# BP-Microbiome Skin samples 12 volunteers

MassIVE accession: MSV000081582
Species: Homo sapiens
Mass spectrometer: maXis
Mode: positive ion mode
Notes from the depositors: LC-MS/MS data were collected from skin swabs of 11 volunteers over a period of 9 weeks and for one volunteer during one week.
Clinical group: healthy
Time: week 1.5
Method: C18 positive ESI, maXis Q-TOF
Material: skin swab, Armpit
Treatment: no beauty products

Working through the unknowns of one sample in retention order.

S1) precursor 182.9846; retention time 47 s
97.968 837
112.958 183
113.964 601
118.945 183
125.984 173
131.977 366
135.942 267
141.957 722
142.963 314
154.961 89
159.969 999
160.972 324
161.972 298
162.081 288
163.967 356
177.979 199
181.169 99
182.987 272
Reads as inorganic or metal-containing ion.

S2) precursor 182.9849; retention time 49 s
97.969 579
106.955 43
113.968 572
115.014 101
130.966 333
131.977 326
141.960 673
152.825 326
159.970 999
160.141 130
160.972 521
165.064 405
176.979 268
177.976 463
Reads as inorganic or metal-containing ion.

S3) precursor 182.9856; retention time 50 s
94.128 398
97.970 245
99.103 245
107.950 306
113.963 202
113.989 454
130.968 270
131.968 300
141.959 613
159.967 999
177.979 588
Reads as inorganic or metal-containing ion. This scan alone may not settle the call.

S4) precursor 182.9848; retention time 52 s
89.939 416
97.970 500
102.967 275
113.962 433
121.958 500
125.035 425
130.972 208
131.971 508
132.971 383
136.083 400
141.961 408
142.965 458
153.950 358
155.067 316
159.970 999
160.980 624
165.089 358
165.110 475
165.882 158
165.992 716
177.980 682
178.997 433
Reads as inorganic or metal-containing ion. This scan alone may not settle the call.

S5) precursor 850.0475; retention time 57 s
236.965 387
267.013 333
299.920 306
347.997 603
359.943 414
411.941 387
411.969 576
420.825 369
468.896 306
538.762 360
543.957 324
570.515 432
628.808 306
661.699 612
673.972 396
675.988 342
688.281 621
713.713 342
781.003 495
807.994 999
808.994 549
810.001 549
Mass differences fit C3H6 to 807.994. No formula scored well. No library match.

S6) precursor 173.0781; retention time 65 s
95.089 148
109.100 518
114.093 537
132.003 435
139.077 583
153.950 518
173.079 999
Tentative composition C6H14NaO4+. This ion alone may not settle the call.

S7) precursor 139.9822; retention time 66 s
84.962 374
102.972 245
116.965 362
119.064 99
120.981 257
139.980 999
Reads as inorganic or metal-containing ion. This scan alone may not settle the call.

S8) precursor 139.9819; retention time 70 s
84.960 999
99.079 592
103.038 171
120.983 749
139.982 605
Reads as inorganic or metal-containing ion. This scan alone may not settle the call.

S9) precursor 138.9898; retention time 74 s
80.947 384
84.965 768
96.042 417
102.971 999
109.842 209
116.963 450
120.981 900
Reads as inorganic or metal-containing ion. This scan alone may not settle the call.

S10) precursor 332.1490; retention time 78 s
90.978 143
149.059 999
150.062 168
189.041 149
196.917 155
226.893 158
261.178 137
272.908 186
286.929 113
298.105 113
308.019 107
C18H22NO5+; most likely C18H18O5 as [M+NH4]+. No structure assigned. This scan alone may not settle the call.
Structure candidates for C18H18O5 [M+NH4]+, most likely first: Diethylene glycol dibenzoate, O=C(OCCOCCOC(=O)c1ccccc1)c1ccccc1 0.32; none of these 0.68
Peaks: 149.059 = C9H9O2+; 298.105 = C17H16NO4+

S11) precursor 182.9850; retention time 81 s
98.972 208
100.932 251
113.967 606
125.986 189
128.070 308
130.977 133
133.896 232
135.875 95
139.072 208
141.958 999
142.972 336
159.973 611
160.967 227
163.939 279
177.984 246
Reads as inorganic or metal-containing ion. This scan alone may not settle the call.

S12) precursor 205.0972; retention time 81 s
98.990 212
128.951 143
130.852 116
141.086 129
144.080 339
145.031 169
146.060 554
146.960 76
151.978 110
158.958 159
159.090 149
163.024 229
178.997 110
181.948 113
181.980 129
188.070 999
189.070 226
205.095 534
C11H13N2O2+; most likely C11H12N2O2 as [M+H]+. No structure assigned.

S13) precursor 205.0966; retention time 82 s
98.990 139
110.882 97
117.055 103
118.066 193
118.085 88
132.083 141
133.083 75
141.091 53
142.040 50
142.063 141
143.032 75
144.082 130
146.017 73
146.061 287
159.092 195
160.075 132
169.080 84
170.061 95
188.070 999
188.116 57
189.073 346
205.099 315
[M+H]+ of C11H12N2O2, probably Tryptophan, NC(Cc1c[nH]c2ccccc12)C(=O)O.
Structure candidates for C11H12N2O2 [M+H]+, most likely first: Tryptophan, NC(Cc1c[nH]c2ccccc12)C(=O)O 0.80; none of these 0.20
Peaks: 118.066 = C8H8N+ from *c1c[nH]c2ccccc12; 144.082 = C10H10N+; 146.061 = C9H8NO+; 159.092 = C10H11N2+ tryptophan immonium; 160.075 = C10H10NO+; 170.061 = C11H8NO+; 188.070 = C11H10NO2+; 205.099 = C11H13N2O2+ precursor

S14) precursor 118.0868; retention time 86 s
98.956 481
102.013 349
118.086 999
Tentative composition C5H12NO2+. This scan alone may not settle the call.

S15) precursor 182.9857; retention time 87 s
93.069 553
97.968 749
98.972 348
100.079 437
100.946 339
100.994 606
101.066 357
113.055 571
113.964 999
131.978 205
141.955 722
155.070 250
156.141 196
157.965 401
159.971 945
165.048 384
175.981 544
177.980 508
Reads as inorganic or metal-containing ion. This scan alone may not settle the call.

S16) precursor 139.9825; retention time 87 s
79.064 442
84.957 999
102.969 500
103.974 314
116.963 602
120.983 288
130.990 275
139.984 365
Reads as inorganic or metal-containing ion. This scan alone may not settle the call.

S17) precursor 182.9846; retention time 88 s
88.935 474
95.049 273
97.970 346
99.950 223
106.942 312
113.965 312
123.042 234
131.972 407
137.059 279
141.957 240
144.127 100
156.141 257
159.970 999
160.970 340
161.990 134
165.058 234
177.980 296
Reads as inorganic or metal-containing ion. This scan alone may not settle the call.

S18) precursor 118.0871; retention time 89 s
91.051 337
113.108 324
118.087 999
Tentative composition C5H12NO2+. This scan alone may not settle the call.

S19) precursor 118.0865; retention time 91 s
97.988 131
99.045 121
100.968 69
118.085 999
Tentative composition C5H12NO2+.

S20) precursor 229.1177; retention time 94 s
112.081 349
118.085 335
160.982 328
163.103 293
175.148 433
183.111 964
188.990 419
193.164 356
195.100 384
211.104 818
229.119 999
Ion formula C10H17N2O4+; adduct and structure open. This scan alone may not settle the call.

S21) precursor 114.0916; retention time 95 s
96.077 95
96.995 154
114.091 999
Ion formula C6H12NO+; adduct and structure open. This scan alone may not settle the call.

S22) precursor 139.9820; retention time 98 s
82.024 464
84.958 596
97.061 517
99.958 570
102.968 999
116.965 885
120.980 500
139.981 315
Reads as inorganic or metal-containing ion.
